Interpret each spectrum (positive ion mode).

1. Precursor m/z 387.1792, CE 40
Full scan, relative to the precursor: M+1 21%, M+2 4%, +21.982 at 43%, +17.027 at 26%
105.070,"100" [C8H9+]
106.073,"7"
Identity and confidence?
[M+H]+ of C22H26O6; best candidate, uncertain: Cc1ccc(C2OC3COC(c4ccc(C)cc4)OC3C(C(O)CO)O2)cc1. Retention 6.1 min.
Chance of each structure for C22H26O6 [M+H]+: Cc1ccc(C2OC3COC(c4ccc(C)cc4)OC3C(C(O)CO)O2)cc1: 59% | not listed: 41%

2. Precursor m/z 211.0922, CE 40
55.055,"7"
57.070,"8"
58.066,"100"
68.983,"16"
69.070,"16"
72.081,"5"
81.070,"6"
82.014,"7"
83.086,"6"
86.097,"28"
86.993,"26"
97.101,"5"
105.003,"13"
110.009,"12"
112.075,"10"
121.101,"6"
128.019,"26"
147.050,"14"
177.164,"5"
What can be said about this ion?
Small ions: 121.101 C9H13+, 97.101 C7H13+, 86.097 C5H12N+, 83.086 C6H11+, 81.070 C6H9+, 69.070 C5H9+, 58.066 C3H8N+. Possible markers: 86.097 (leucine or isoleucine immonium). Formula candidates: C6H15N2O6+ (score 0.49, explains 63%). Retention 6.1 min.

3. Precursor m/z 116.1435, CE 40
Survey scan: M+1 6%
70.066,"10"
74.097,"100" [C4H12N+ (loss of C3H6)]
75.100,"4"
91.055,"10"
116.143,"77" [precursor]
Identity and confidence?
Likely formula C7H17N ([M+H]+, ion C7H18N+). Class: Organonitrogen compounds. Retention 6.1 min.
Chance of each structure for C7H17N [M+H]+: Butylisopropylamine, CCCCNC(C)C: 17% | methanidyl(dipropyl)azanium, [CH2-][NH+](CCC)CCC: 3% | not listed: 80%

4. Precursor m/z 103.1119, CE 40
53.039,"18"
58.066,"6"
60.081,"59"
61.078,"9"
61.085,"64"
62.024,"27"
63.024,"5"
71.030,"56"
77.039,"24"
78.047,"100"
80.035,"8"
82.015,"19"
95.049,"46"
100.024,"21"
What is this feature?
Best ion formula, uncertain: C6H15O+. This ion alone may not settle the call. The spectrum may be mixed. Retention 6.1 min.

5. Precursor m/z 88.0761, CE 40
55.055,"6"
56.050,"3" [C3H6N+ (loss of CH4O)]
60.045,"2" [C2H6NO+ (loss of C2H4)]
70.066,"10" [C4H8N+ (loss of H2O)]
72.045,"27" [C3H6NO+ (loss of CH4)]
72.999,"2"
88.076,"100" [precursor]
Annotation?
Likely formula C4H9NO ([M+H]+, ion C4H10NO+). The spectrum may be mixed. Retention 6.1 min.
Chance of each structure for C4H9NO [M+H]+: Dimethylacetamide, CC(=O)N(C)C: 34% | Butyramide, CCCC(N)=O: 14% | Isobutyramide, CC(C)C(N)=O: 11% | 3-aminobut-3-en-1-ol, C=C(N)CCO: 4% | 3-iminobutan-1-ol, CC(=N)CCO: 4% | not listed: 33%

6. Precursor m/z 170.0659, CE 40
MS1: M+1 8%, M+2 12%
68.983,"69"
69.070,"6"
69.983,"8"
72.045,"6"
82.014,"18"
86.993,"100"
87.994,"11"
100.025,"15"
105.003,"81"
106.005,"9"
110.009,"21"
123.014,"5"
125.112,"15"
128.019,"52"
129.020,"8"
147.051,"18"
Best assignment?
Reads as magnesium adduct ion (MgC6H12NO3+). Retention 6.1 min.

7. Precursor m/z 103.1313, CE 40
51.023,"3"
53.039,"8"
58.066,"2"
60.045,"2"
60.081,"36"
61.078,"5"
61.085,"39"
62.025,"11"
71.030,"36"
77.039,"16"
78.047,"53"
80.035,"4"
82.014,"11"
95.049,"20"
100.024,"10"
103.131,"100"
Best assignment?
Precursor loses C3H6 to 61.085. The spectrum may be mixed. Retention 6.1 min.

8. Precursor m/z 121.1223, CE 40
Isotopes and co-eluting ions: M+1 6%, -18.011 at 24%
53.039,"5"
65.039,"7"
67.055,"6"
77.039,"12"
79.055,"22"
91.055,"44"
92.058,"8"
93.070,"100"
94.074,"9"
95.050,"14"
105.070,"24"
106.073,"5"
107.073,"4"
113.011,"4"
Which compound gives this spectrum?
No confident match or formula. Retention 6.1 min.

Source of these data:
Species: Homo sapiens
Acquired on: Thermo Q Exactive HF-X Orbitrap
Method: positive ion mode
Genotype: non-targeting control shRNA
Material: gastric cancer cells
Strain: SNU-668 Erastin-resistant
Sample metadata: chromatography: Reversed phase; ACQUITY UPLC HSS T3 (100 x 2.1 mm, 1.8 µm); treatment: Control
Data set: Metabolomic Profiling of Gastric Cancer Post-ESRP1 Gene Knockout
